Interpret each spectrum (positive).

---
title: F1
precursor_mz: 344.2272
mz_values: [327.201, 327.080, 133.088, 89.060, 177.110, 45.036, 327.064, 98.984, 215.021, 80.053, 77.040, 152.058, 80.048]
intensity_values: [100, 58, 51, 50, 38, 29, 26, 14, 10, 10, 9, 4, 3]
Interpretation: Ion formula probably C14H34NO8+. Elutes at 12.4 min.
Peak assignments: 89.060 = C4H9O2+; 327.201 = C14H31O8+

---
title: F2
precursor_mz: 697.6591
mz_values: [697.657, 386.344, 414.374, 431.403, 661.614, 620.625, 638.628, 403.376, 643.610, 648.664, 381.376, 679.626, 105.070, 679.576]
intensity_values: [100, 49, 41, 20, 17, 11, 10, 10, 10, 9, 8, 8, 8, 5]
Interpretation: C46H85N2O2+; most likely C46H84N2O2 as [M+H]+. No structure assigned. A better scan would help confirm this. Elutes at 13.2 min.
Peak assignments: 105.070 = C8H9+; 381.376 = C25H49O2+; 386.344 = C26H44NO+; 414.374 = C28H48NO+; 431.403 = C28H51N2O+; 638.628 = C44H80NO+; 643.610 = C42H79N2O2+; 697.657 = C46H85N2O2+ precursor
Candidates for C46H84N2O2 [M+H]+, with the chance of each: CCCCCCCCCCCCCCCCCCCC(=O)NCc1cccc(CNC(=O)CCCCCCCCCCCCCCCCC)c1 (in silico) 0.12; other 0.88

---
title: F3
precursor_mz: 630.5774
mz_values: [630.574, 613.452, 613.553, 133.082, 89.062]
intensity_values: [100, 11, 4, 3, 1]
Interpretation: Ion formula C39H77NNaO3+; adduct and structure open. Another ion of the same compound would help confirm this. Elutes at 12.4 min.

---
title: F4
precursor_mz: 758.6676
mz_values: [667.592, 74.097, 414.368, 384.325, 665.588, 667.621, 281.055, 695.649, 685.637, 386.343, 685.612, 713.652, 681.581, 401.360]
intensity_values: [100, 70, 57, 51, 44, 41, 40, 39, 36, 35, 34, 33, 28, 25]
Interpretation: Fragments with one fitting formula: 74.097 C4H12N+. Candidate ion formulas, none certain: C48H88NO5+ 0.44. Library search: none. Elutes at 12.9 min.

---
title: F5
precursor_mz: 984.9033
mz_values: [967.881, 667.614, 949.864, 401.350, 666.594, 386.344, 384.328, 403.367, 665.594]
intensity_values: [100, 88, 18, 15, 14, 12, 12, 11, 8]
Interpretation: Neutral losses: NH3 to 967.881, H2O + NH3 to 949.864. No formula scored well. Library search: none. Elutes at 12.6 min.

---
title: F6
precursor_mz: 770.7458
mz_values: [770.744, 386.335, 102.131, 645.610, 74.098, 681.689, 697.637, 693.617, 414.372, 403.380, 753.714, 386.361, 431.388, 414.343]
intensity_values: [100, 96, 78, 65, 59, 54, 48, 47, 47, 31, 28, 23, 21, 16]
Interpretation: Neutral losses: NH3 to 753.714. No formula scored well. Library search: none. Elutes at 13.1 min.

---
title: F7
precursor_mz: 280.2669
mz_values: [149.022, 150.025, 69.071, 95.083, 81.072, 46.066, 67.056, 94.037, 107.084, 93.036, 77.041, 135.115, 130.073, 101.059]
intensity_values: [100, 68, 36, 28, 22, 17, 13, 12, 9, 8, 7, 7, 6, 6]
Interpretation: Fragments with one fitting formula: 81.072 C6H9+, 69.071 C5H9+, 46.066 C2H8N+. No formula scored well. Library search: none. Elutes at 13.1 min.

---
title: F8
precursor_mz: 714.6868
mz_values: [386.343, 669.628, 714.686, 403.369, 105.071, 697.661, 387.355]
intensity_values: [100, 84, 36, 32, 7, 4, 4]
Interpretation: Neutral losses: C2H7N to 669.628. Candidate ion formulas, none certain: C46H88N3O2+ 0.55. Under C46H88N3O2+: main product ions: 697.661 C46H85N2O2+, 669.628 C44H81N2O2+, 403.369 C26H47N2O+, 386.343 C26H44NO+, 105.071 C8H9+. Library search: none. Elutes at 12.4 min.

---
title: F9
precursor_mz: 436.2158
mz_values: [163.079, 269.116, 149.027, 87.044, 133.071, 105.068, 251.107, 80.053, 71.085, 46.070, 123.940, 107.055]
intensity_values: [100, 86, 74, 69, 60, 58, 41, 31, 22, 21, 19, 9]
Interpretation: Fragments with one fitting formula: 87.044 C4H7O2+, 71.085 C5H11+. No formula scored well. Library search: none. Elutes at 13.1 min.

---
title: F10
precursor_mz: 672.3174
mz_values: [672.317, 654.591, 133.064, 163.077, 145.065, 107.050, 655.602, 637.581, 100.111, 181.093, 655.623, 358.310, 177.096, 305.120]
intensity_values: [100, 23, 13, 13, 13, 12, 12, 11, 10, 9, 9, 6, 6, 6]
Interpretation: Fragments with one fitting formula: 100.111 C6H14N+. No formula scored well. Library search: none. Elutes at 12.7 min.

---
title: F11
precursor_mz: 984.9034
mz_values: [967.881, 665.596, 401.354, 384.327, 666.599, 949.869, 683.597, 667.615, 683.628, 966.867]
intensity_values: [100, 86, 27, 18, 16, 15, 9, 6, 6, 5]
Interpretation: Neutral losses: NH3 to 967.881, H2O + NH3 to 949.869. No formula scored well. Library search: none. Elutes at 13.0 min.

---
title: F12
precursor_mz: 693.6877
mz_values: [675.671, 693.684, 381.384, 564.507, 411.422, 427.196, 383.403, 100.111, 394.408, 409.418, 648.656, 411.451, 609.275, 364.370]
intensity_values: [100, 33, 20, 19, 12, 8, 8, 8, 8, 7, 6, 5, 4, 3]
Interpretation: Candidate ion formulas, none certain: C44H89N2O3+ 0.63. If right, neutral C44H88N2O3, [M+H]+. Under C44H89N2O3+: main product ions: 675.671 C44H87N2O2+, 411.422 C27H55O2+, 409.418 C26H53N2O+, 394.408 C26H52NO+, 383.403 C24H51N2O+, 381.384 C24H49N2O+, 100.111 C6H14N+. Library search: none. Elutes at 12.9 min.

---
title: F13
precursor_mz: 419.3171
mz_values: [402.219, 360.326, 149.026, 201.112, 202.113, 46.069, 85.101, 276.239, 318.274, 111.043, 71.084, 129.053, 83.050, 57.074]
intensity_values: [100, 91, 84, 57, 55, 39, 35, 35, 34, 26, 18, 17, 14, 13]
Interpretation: Fragments with one fitting formula: 85.101 C6H13+. No formula scored well. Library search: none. Elutes at 12.7 min.

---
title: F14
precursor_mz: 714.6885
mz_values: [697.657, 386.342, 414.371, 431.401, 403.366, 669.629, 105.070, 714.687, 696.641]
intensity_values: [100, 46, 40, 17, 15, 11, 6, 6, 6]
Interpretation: C46H88N3O2+; most likely C46H84N2O2 as [M+NH4]+. No structure assigned. Elutes at 13.1 min.
Peak assignments: 105.070 = C8H9+; 386.342 = C26H44NO+; 403.366 = C26H47N2O+; 414.371 = C28H48NO+; 431.401 = C28H51N2O+; 669.629 = C44H81N2O2+; 697.657 = C46H85N2O2+; 714.687 = C46H88N3O2+ precursor
Candidates for C46H84N2O2 [M+NH4]+, with the chance of each: CCCCCCCCCCCCCCCCCCCC(=O)NCc1cccc(CNC(=O)CCCCCCCCCCCCCCCCC)c1 (in silico) 0.16; other 0.84

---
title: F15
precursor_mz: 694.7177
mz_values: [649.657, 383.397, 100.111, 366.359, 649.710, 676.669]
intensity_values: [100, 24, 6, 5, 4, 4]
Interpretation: Neutral losses: C2H7N to 649.657. Fragments with one fitting formula: 100.111 C6H14N+. Candidate ion formulas, none certain: C49H92N+ 0.11. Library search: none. Elutes at 12.4 min.

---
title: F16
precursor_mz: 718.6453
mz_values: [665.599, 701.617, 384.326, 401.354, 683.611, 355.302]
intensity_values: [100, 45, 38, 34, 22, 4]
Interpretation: C44H84N3O4+; most likely C44H80N2O4 as [M+NH4]+. No structure assigned. Elutes at 12.6 min.
Peak assignments: 355.302 = C25H39O+; 401.354 = C26H45N2O+; 665.599 = C44H77N2O2+; 683.611 = C44H79N2O3+; 701.617 = C44H81N2O4+
Candidates for C44H80N2O4 [M+NH4]+, with the chance of each: CCCCCCC(O)CCCCCCCCCCC(=O)NCc1cccc(CNC(=O)CCCCCCCCCCC(O)CCCCCC)c1 0.30; CCCCCCC(O)CCCCCCCCCCC(=O)NCc1ccc(CNC(=O)CCCCCCCCCCC(O)CCCCCC)cc1 0.08; other 0.62

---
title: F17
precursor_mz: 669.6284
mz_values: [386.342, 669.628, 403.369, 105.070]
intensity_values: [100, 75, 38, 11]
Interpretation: [M+H]+ of C44H80N2O2; a weak lead is CCCCCCCCCCCCCCCCCC(=O)NCc1cccc(CNC(=O)CCCCCCCCCCCCCCCCC)c1 or something close to it. Elutes at 12.4 min.
Peak assignments: 105.070 = C8H9+; 386.342 = C26H44NO+; 403.369 = C26H47N2O+; 669.628 = C44H81N2O2+ precursor
Candidates for C44H80N2O2 [M+H]+, with the chance of each: CCCCCCCCCCCCCCCCCC(=O)NCc1cccc(CNC(=O)CCCCCCCCCCCCCCCCC)c1 0.60; other 0.40

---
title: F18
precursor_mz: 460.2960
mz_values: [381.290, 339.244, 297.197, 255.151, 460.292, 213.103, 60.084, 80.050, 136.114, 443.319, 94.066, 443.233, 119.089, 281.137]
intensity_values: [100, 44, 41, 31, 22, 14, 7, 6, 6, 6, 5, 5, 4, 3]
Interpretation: Fragments with one fitting formula: 94.066 C6H8N+, 80.050 C5H6N+. Candidate ion formulas, none certain: C29H38N3O2+ 0.15. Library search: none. Elutes at 13.1 min.

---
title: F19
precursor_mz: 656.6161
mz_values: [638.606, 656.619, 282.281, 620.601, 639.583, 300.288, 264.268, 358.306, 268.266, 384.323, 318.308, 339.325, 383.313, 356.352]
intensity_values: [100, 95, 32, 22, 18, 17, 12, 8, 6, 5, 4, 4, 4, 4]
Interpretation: A weak lead: Cer 40:0;O4, C40H81NO5, [M+H]+. Elutes at 12.6 min.
Peak assignments: 264.268 = C18H34N+; 268.266 = C17H34NO+; 282.281 = C18H36NO+; 300.288 = C18H38NO2+; 620.601 = C40H78NO3+; 638.606 = C40H80NO4+; 656.619 = C40H82NO5+ precursor

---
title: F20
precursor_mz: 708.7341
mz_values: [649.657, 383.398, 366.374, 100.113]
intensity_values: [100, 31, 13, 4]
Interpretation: Neutral losses: C3H9N to 649.657. Candidate ion formulas, none certain: C45H94N3O2+ 0.10. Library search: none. Elutes at 12.4 min.

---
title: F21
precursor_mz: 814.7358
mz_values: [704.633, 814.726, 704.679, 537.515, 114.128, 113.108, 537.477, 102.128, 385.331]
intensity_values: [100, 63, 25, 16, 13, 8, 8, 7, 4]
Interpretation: Fragments with one fitting formula: 114.128 C7H16N+, 113.108 C6H13N2+, 102.128 C6H16N+. No formula scored well. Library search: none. Elutes at 12.9 min.

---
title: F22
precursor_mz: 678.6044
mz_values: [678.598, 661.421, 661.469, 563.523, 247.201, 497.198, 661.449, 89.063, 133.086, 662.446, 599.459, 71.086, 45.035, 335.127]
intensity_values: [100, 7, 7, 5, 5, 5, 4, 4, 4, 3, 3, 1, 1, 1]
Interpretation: Ion formula C40H81NNaO5+; adduct and structure open. Another ion of the same compound would help confirm this. Elutes at 12.7 min.

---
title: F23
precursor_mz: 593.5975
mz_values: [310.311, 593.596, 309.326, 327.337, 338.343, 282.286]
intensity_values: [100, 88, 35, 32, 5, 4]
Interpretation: [M+H]+ of C38H76N2O2; probably CCCCCCCCCCCCCCCCCC(=O)NCCNC(=O)CCCCCCCCCCCCCCCCC or a near isomer. Elutes at 12.8 min.
Peak assignments: 309.326 = C20H41N2+; 310.311 = C20H40NO+; 327.337 = C20H43N2O+; 338.343 = C22H44NO+; 593.596 = C38H77N2O2+ precursor
Candidates for C38H76N2O2 [M+H]+, with the chance of each: CCCCCCCCCCCCCCCCCC(=O)NCCNC(=O)CCCCCCCCCCCCCCCCC 0.74; other 0.26

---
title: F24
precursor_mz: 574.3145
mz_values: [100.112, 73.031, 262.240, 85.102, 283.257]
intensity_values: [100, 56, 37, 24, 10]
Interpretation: Fragments with one fitting formula: 100.112 C6H14N+, 85.102 C6H13+. No formula scored well. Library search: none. Elutes at 12.9 min.

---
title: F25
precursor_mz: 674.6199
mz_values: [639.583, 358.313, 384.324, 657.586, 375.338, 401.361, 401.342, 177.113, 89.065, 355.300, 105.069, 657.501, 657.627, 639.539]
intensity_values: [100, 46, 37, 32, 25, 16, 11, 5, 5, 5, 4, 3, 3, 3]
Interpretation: Neutral losses: H2O + NH3 to 639.583. Candidate ion formulas, none certain: C42H80N3O3+ 0.42. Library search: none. Elutes at 12.6 min.

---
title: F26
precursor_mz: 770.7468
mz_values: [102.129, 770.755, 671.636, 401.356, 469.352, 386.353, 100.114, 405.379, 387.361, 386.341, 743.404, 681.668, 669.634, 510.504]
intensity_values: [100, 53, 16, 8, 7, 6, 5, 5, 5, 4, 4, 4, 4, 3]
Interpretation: Fragments with one fitting formula: 102.129 C6H16N+, 100.114 C6H14N+. No formula scored well. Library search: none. Elutes at 12.4 min.

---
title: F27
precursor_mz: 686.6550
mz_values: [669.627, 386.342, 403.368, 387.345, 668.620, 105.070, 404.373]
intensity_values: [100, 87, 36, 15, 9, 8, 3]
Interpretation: C44H84N3O2+; most likely C44H80N2O2 as [M+NH4]+. No structure assigned. Elutes at 12.4 min.
Peak assignments: 105.070 = C8H9+; 386.342 = C26H44NO+; 403.368 = C26H47N2O+; 669.627 = C44H81N2O2+
Candidates for C44H80N2O2 [M+NH4]+, with the chance of each: CCCCCCCCCCCCCCCCCC(=O)NCc1cccc(CNC(=O)CCCCCCCCCCCCCCCCC)c1 0.48; CCCCCCCCCCCCCCCCCC(=O)NCc1ccc(CNC(=O)CCCCCCCCCCCCCCCCC)cc1 0.03; other 0.49

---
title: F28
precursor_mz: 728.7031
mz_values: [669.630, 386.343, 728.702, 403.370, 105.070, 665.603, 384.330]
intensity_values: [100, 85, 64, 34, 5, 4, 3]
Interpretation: Neutral losses: C3H9N to 669.630. Fragments with one fitting formula: 105.070 C8H9+. No formula scored well. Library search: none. Elutes at 12.4 min.

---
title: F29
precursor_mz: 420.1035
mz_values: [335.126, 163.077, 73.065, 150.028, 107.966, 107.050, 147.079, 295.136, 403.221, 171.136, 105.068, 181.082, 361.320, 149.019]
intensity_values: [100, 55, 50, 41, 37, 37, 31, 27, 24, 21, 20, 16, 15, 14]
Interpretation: Ion formula probably C19H16F6NO3+. Elutes at 13.1 min.
Peak assignments: 73.065 = C4H9O+; 147.079 = C10H11O+; 149.019 = C9H3F2+
Candidates for C19H15F6NO3 [M+H]+, with the chance of each: COc1ccc(C(C)=O)cc1CC(=O)Nc1cc(C(F)(F)F)cc(C(F)(F)F)c1 0.14; other 0.86

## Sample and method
Source given for the study: unidentified soil organisms
Acquired on: TripleTOF 5600
Material: soil
Method: positive mode, TripleTOF 5600
Project: Nitrogen deposition soil samples
Keywords: untargeted soil metabolomics
